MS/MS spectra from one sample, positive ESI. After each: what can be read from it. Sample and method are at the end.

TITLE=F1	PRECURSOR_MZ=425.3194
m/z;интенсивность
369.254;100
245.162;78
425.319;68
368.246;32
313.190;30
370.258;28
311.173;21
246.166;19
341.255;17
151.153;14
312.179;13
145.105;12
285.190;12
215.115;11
Losses from the precursor: C4H8 to 369.254. RT 693 s.

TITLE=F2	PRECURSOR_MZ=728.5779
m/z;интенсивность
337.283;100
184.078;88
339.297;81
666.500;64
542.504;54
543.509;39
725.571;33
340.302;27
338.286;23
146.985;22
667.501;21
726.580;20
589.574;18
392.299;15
Unknown. RT 656 s.

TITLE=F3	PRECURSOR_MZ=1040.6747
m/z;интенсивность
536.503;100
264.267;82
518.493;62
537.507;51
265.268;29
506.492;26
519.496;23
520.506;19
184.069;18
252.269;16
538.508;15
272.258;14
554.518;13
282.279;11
Tentative composition C52H98NO19+. (p = 0.59). RT 599 s.
Annotated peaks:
- 252.269 = C17H34N+
- 264.267 = C18H34N+
- 272.258 = C16H34NO2+
- 282.279 = C18H36NO+
- 506.492 = C33H64NO2+
- 518.493 = C34H64NO2+

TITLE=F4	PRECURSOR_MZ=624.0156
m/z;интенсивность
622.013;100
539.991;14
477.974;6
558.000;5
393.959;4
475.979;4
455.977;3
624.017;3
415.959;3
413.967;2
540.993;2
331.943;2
Reads as inorganic or metal-containing ion. (p = 0.80). RT 603 s.

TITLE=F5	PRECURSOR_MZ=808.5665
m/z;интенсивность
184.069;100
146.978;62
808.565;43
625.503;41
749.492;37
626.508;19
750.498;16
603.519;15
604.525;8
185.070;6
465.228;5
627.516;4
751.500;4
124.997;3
Ion C42H83NO11P+, likely [M+H]+ of C42H82NO11P; structure open. A better scan would help confirm this. (p = 0.72). RT 596 s.
Ranked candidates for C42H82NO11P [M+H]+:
- CCCCCCCCCCCCCCCC(=O)OCC(COP(=O)([O-])OCC[N+](C)(C)C)OC(=O)CCCCCCCC1OOC(CCCCCCCC)O1 (28%)
- something else (72%)
Annotated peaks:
- 604.525 = C38H70NO4+
- 627.516 = C37H71O7+ (loss of C5H12NO4P)
- 749.492 = C39H74O11P+ (loss of C3H9N)

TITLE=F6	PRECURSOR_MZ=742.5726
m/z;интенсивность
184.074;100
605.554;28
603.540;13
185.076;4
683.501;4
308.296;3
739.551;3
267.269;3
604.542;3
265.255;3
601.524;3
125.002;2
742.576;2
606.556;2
Likely the lipid PC O-34:3 (C42H80NO7P, [M+H]+). (p = 0.80). RT 676 s.

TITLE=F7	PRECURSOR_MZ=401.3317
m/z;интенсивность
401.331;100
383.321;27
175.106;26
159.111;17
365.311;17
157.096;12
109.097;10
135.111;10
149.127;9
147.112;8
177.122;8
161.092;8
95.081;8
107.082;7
Losses from the precursor: H2O to 383.321, 2 H2O to 365.311. By mass alone: 149.127 C6H17N2O2+, 135.111 C5H15N2O2+. RT 574 s.

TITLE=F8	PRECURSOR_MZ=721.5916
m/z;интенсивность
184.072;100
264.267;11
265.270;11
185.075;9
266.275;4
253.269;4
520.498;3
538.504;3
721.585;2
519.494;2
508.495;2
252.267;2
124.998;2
Likely the lipid PC O-32:0 (C40H82NO7P, [M+H]+). What was isolated is the M+1 isotope of that ion. (p = 0.78). RT 669 s.

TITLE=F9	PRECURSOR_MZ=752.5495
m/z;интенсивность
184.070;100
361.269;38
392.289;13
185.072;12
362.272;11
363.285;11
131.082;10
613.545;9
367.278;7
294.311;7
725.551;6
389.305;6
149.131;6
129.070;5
Tentative composition C41H80NNaO7P+. This ion alone may not settle the call. (p = 0.52). RT 653 s.
Annotated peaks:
- 129.070 = C10H9+
- 149.131 = C11H17+
- 367.278 = C20H40NaO4+

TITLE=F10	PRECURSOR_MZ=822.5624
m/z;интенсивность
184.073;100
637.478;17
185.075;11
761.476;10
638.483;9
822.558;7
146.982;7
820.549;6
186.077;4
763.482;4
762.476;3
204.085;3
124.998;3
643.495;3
Tentatively the lipid PC 38:6;O (C46H80NO9P, [M+H]+). (p = 0.53). RT 628 s.
Annotated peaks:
- 146.982 = C4H4O4P+
- 638.483 = C37H69NO5P+ (loss of C9H12O4)
- 822.558 = C46H81NO9P+ precursor

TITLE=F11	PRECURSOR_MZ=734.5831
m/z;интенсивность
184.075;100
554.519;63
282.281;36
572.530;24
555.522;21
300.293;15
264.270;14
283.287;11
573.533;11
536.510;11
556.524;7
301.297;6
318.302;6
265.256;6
Losses from the precursor: C6H10O5 to 572.530, C6H12O6 to 554.519. RT 629 s.

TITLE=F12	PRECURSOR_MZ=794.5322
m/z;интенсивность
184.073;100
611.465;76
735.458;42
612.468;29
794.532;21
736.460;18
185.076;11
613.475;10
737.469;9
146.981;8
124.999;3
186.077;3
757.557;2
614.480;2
Tentative composition C42H78NNaO9P+. A better scan would help confirm this. (p = 0.62). RT 610 s.
Annotated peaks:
- 146.981 = C2H5NaO4P+
- 735.458 = C39H69NaO9P+ (loss of C3H9N)
- 737.469 = C39H71NaO9P+ (loss of C3H7N)
- 794.532 = C42H78NNaO9P+ precursor

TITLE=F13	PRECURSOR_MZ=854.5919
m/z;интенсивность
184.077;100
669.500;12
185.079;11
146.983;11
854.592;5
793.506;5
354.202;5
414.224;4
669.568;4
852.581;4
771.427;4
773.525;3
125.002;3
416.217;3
Tentative composition C45H86NNaO10P+. This ion alone may not settle the call. RT 685 s.

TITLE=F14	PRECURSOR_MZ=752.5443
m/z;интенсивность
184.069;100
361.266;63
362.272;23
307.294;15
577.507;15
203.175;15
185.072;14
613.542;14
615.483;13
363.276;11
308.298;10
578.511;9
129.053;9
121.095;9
No confident match or formula. RT 619 s.

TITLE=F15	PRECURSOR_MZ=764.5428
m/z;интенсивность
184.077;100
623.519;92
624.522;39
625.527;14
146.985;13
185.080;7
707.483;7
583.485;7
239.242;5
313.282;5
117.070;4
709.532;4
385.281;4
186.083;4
Tentative composition C40H79NO10P+. A better scan would help confirm this. (p = 0.75). RT 712 s.
Annotated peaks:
- 117.070 = C9H9+
- 146.985 = C4H4O4P+
- 623.519 = C38H71O6+ (loss of C2H8NO4P)
- 707.483 = C37H72O10P+ (loss of C3H7N)
- 709.532 = C38H78O9P+ (loss of C2HNO)

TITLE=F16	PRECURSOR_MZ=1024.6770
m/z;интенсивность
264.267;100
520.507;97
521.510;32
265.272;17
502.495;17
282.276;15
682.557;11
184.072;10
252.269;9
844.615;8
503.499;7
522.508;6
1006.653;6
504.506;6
The ion is C52H98NO18+. A better scan would help confirm this. Some main peaks are unassigned, so the spectrum may be mixed. RT 617 s.

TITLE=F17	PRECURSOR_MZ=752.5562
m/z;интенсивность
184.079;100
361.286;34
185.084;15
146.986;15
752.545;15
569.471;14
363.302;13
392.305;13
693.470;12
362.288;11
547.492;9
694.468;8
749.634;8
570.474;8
The ion is C43H79NO7P+. A better scan would help confirm this. RT 683 s.

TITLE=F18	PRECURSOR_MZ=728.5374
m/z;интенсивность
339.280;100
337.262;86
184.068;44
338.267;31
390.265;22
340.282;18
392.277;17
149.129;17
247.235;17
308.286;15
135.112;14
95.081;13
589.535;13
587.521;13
Losses from the precursor: C2H8NO4P to 587.521. RT 602 s.

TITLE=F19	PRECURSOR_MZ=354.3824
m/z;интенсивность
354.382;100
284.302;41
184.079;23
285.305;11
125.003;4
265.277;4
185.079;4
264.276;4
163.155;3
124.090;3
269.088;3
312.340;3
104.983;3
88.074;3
By mass alone: 88.074 C4H10NO+. RT 684 s.

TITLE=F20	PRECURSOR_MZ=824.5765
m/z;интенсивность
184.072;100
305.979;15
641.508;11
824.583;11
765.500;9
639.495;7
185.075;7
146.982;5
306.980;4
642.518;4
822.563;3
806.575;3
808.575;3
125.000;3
Likely the lipid PC 38:5;O (C46H82NO9P, [M+H]+). (p = 0.72). RT 655 s.
Annotated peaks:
- 146.982 = C4H4O4P+
- 765.500 = C43H74O9P+ (loss of C3H9N)
- 824.583 = C46H83NO9P+ precursor

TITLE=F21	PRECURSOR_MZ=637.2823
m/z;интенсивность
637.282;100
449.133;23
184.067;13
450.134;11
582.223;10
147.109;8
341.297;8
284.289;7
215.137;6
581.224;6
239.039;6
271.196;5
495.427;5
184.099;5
No annotation. RT 639 s.

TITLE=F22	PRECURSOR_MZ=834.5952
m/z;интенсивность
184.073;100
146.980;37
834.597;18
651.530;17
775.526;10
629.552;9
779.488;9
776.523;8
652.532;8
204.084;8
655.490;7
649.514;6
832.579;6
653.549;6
Ion C48H85NO8P+, likely [M+H]+ of C48H84NO8P; structure open. (p = 0.80). RT 659 s.
Annotated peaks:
- 204.084 = C8H14NO5+
- 629.552 = C41H73O4+
- 775.526 = C45H76O8P+ (loss of C3H9N)
- 776.523 = C44H75NO8P+ (loss of C4H10)
- 834.597 = C48H85NO8P+ precursor

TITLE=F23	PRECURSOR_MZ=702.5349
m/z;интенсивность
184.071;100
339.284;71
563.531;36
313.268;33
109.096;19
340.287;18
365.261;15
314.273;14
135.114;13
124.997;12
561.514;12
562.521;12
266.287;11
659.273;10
Tentative composition C39H77NO7P+. A better scan would help confirm this. RT 589 s.

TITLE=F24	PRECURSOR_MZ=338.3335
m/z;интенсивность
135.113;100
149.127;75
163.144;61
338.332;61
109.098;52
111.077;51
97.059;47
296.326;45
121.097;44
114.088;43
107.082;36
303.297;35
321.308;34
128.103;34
Losses from the precursor: H2O + NH3 to 303.297. RT 632 s.

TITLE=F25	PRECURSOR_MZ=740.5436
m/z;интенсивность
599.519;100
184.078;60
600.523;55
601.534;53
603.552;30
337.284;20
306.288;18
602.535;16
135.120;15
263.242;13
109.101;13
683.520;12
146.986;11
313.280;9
Losses from the precursor: C2H8NO4P to 599.519. By mass alone: 109.101 C8H13+. RT 698 s.

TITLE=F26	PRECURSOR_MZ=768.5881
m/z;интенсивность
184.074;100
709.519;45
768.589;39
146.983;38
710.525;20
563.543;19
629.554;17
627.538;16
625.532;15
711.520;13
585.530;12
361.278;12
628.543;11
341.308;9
Tentatively the lipid PC O-36:4 (C44H82NO7P, [M+H]+). (p = 0.66). RT 675 s.
Annotated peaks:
- 146.983 = C4H4O4P+
- 709.519 = C41H74O7P+ (loss of C3H9N)

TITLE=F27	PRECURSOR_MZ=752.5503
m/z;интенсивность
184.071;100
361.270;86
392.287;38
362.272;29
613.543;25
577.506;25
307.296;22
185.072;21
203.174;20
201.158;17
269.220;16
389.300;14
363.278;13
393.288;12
Tentative composition C43H79NO7P+. A better scan would help confirm this. (p = 0.89). RT 587 s.
Annotated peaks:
- 307.296 = C21H39O+
- 361.270 = C23H37O3+
- 389.300 = C25H41O3+

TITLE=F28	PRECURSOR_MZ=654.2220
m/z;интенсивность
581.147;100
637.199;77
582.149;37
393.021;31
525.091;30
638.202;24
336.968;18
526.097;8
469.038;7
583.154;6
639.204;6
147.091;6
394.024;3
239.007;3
Ranked ion formulas (unconfirmed): C34H37N3NaO7S+ (93% of fragment height); C30H38F2N3O9S+ (98% of fragment height); C32H36N3O12+ (96% of fragment height). RT 581 s.

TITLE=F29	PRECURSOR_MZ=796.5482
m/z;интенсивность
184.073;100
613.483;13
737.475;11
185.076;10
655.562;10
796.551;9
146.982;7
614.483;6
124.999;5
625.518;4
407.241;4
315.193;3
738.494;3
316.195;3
Tentative composition C44H79NO9P+. A better scan would help confirm this. (p = 0.72). RT 598 s.
Annotated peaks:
- 124.999 = C2H6O4P+
- 655.562 = C43H75O4+ (loss of CH4NO5P)
- 737.475 = C41H70O9P+ (loss of C3H9N)
- 796.551 = C44H79NO9P+ precursor

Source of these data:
Source: Homo sapiens
MS platform: maXis
Study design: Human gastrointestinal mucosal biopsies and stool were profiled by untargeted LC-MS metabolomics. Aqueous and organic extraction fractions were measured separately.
This injection: method: organic extract, maXis; material: gastrointestinal mucosal biopsy or stool
Dataset: Human dataset
